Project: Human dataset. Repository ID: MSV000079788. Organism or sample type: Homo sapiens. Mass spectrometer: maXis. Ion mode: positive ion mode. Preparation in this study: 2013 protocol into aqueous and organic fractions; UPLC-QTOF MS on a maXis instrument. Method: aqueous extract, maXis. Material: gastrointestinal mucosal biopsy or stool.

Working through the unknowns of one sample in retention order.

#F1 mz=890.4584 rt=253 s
120.083|0.18, 165.103|0.13, 182.081|0.14 [C9H12NO3+], 199.107|0.21 [C9H15N2O3+], 227.104|0.35, 228.105|0.14, 231.170|0.20 [C11H23N2O3+], 276.140|0.19 [C8H18N7O4+], 333.153|0.16, 340.187|0.40,
358.190|0.13, 385.168|0.14, 389.182|0.16, 416.190|0.19, 434.206|0.35, 457.266|1.00, 458.263|0.24, 470.258|0.16, 615.340|0.20, 755.374|0.14,
873.429|0.12, 890.458|0.67 [precursor]
Annotation?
Likely formula C41H63N9O13 ([M+H]+, ion C41H64N9O13+). This scan alone may not settle the call. (p = 0.75)

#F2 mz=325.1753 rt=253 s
101.058|0.06, 107.085|0.05 [C8H11+], 120.081|0.09 [C8H10N+], 126.093|0.07, 132.103|0.05 [C6H14NO2+], 136.075|0.42 [C8H10NO+], 137.078|0.06, 138.053|0.07, 164.070|1.00 [C9H10NO2+], 164.110|0.05,
165.072|0.09, 166.086|0.05 [C9H12NO2+], 178.067|0.05, 182.081|0.20 [C9H12NO3+], 191.073|0.05, 210.090|0.19 [C14H12NO+], 228.104|0.06, 237.083|0.05, 262.148|0.05, 279.081|0.06,
307.108|0.06, 325.178|0.07 [precursor]
Identity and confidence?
Likely formula C16H24N2O5 ([M+H]+, ion C16H25N2O5+). (p = 0.82)

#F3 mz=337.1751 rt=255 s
120.082|0.34 [C8H10N+], 122.063|0.36, 124.074|0.31, 126.094|0.27, 130.085|0.26, 134.061|0.27, 136.075|0.34 [C8H10NO+], 138.092|0.29 [C8H12NO+], 148.076|0.77 [C9H10NO+], 152.071|0.61 [C8H10NO2+],
164.067|0.84, 166.086|1.00 [C9H12NO2+], 167.085|0.27 [C13H11+], 180.104|0.27, 182.080|0.26, 194.082|0.66 [C10H12NO3+], 194.113|0.27, 214.112|0.33, 218.125|0.31, 231.145|0.28,
236.164|0.27 [C14H22NO2+], 304.181|0.27
Best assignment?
Likely formula C17H24N2O5 ([M+H]+, ion C17H25N2O5+). This scan alone may not settle the call. (p = 0.77)

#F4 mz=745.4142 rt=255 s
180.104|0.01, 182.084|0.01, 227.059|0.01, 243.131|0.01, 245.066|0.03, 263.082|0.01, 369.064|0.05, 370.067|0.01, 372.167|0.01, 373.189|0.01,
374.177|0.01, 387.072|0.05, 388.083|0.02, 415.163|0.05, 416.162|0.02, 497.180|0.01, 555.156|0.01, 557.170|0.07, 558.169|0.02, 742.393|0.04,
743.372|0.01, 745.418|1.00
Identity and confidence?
Tentative composition C32H66NaO17+. This ion alone may not settle the call.

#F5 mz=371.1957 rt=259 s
103.051|0.04 [C3H7N2O2+], 108.078|0.04, 120.082|0.04, 136.074|0.04, 141.066|0.05 [C6H9N2O2+], 166.084|0.04, 171.090|0.07, 177.112|0.04, 180.101|0.05 [C10H14NO2+], 183.186|0.04,
188.070|0.04 [C11H10NO2+], 195.149|0.06 [C11H19N2O+], 209.108|0.05 [C14H13N2+], 215.079|0.04, 253.136|0.06, 271.143|0.39 [C16H19N2O2+], 272.147|0.10, 325.110|0.04, 353.151|0.05, 354.146|0.05,
369.183|0.04, 371.195|1.00 [precursor]
What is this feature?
Tentative composition C21H27N2O4+. (p = 0.57)

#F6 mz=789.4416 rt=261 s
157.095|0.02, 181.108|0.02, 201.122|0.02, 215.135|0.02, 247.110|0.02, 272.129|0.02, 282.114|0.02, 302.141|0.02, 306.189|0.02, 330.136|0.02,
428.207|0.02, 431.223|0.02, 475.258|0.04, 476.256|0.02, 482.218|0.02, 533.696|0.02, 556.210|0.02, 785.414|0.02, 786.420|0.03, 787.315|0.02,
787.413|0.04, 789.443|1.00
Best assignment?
Tentative composition C34H70NaO18+. This ion alone may not settle the call.

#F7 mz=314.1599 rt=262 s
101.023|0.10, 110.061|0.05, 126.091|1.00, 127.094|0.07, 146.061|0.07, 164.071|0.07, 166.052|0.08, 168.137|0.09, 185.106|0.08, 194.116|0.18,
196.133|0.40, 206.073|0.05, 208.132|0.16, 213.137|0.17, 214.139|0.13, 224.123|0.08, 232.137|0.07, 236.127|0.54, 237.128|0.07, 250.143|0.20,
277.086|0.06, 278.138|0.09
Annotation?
Losses from the precursor: CH2O2 + H2O to 250.143. Formula candidates: C15H24NO6+ (score 0.67, explains 68%). Assuming C15H24NO6+: fragments: 278.138 C15H20NO4+, 250.143 C14H20NO3+, 236.127 C13H18NO3+, 208.132 C12H18NO2+, 196.133 C11H18NO2+, 168.137 C10H18NO+, 164.071 C9H10NO2+, 126.091 C7H12NO+, 110.061 C6H8NO+, 101.023 C4H5O3+.

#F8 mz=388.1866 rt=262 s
105.071|0.09, 107.047|0.09, 112.086|0.17 [C5H10N3+], 120.082|0.07, 130.067|0.07, 133.065|0.68 [C9H9O+], 137.067|0.10, 151.039|0.07 [C8H7O3+], 159.091|0.07 [C10H11N2+], 163.076|0.07 [C10H11O2+],
164.078|0.07, 173.058|0.08, 179.072|0.06, 180.104|0.12, 191.070|0.91 [C11H11O3+], 192.073|0.11, 233.093|0.12 [C12H13N2O3+], 311.123|0.07, 353.147|0.17 [C20H21N2O4+ loss of H2O + NH3], 370.177|0.09 [C20H24N3O4+ loss of H2O],
371.160|0.08 [C20H23N2O5+ loss of NH3], 388.185|1.00 [precursor]
Best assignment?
Likely formula C20H25N3O5 ([M+H]+, ion C20H26N3O5+). (p = 0.80)

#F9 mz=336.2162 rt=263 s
94.064|0.08 [C6H8N+], 108.045|0.11 [C6H6NO+], 120.079|0.10, 122.060|0.15 [C7H8NO+], 124.074|0.24, 136.075|0.38 [C8H10NO+], 138.091|0.30 [C8H12NO+], 150.056|0.17 [C8H8NO2+], 152.070|0.30 [C8H10NO2+], 156.102|0.15 [C8H14NO2+],
160.074|0.07, 164.070|0.96 [C9H10NO2+], 177.137|0.09, 180.102|1.00 [C10H14NO2+], 181.104|0.19, 182.080|0.19 [C9H12NO3+], 210.113|0.10 [C11H16NO3+], 230.120|0.11, 272.128|0.11, 282.183|0.15 [C16H26O4+•],
289.155|0.16, 336.217|0.49 [precursor]
Annotation?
Likely formula C19H29NO4 ([M+H]+, ion C19H30NO4+). This scan alone may not settle the call. (p = 0.79)

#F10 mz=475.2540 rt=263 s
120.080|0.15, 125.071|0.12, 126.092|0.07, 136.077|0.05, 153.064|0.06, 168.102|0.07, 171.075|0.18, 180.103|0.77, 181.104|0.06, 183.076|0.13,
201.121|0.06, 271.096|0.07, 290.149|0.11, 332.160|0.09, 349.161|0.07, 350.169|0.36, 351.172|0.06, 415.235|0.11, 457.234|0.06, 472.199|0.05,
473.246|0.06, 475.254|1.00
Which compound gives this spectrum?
Losses from the precursor: C2H4O2 to 415.235. By mass alone: 126.092 C7H12NO+, 120.080 C8H10N+.

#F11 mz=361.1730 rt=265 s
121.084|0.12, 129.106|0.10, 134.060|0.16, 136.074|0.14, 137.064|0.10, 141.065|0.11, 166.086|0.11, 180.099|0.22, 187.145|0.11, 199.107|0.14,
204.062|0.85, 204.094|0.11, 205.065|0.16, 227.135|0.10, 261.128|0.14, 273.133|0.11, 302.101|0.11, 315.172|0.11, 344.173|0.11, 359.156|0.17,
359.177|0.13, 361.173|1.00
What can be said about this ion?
Losses from the precursor: C3H9N to 302.101. By mass alone: 141.065 C6H9N2O2+.

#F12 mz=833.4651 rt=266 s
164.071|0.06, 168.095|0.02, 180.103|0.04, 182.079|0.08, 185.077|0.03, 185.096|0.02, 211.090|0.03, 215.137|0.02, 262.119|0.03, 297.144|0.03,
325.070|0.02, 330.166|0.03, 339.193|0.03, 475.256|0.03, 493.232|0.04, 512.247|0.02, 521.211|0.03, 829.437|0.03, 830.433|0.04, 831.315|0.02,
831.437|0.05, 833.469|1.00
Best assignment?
Tentative composition C36H74NaO19+. This ion alone may not settle the call.

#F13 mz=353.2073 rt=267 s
110.061|0.17, 110.096|0.15 [C7H12N+], 120.080|0.17 [C8H10N+], 122.061|0.16, 123.074|0.13, 124.077|0.14, 136.076|0.21 [C8H10NO+], 138.091|0.44 [C8H12NO+], 140.107|0.26 [C8H14NO+], 141.105|0.13,
164.073|0.15, 170.118|0.89 [C9H16NO2+], 171.119|0.15, 180.101|0.29 [C10H14NO2+], 182.080|0.14 [C9H12NO3+], 184.097|0.12 [C9H14NO3+], 196.097|1.00 [C10H14NO3+], 197.098|0.19, 210.113|0.14 [C11H16NO3+], 251.176|0.14 [C14H23N2O2+],
334.209|0.13, 353.208|0.18 [precursor]
Which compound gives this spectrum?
Tentative composition C18H29N2O5+. (p = 0.86).
Chance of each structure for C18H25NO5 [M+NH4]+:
- Senecionine, CC=C1CC(C)C(C)(O)C(=O)OCC2=CCN3CCC(OC1=O)C23 9%
- Senecivernine, C=C1C(=O)OC2CCN3CC=C(COC(=O)C(C)(O)C(C)C1C)C23 4%
- retroisosenine, CC1CC2(C)CC(=O)OC3CCN4CC=C(COC(=O)C1(C)O2)C34 4%
- something else 83%

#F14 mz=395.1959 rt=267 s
118.065|0.03 [C8H8N+], 126.094|0.06, 136.078|0.03, 150.053|0.03, 169.100|0.03, 180.101|0.13 [C10H14NO2+], 181.106|0.03, 190.088|0.06, 192.104|0.03, 195.091|0.11 [C13H11N2+],
201.127|0.03 [C14H17O+], 252.140|0.03, 268.117|0.03, 272.127|0.18 [C16H18NO3+], 273.120|0.08, 295.144|0.27 [C18H19N2O2+], 296.149|0.09, 331.173|0.03, 335.129|0.03 [C21H19O4+ loss of C2H8N2], 351.170|0.09 [C21H23N2O3+ loss of C2H4O],
352.183|0.03, 395.196|1.00 [precursor]
What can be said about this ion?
Likely formula C23H26N2O4 ([M+H]+, ion C23H27N2O4+). (p = 0.77).
Chance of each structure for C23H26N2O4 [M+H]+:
- CC(C)(C)OC(=O)NC(Cc1c[nH]c2ccccc12)C(=O)OCc1ccccc1 10%
- something else 90%

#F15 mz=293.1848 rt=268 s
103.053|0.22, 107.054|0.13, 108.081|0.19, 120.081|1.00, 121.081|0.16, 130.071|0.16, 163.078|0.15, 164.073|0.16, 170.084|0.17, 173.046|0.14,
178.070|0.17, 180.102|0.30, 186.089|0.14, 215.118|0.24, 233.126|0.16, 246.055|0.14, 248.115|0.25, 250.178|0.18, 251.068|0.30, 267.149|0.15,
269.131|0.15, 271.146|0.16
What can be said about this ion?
Tentative composition C16H25N2O3+. Some main peaks are unassigned, so the spectrum may be mixed.
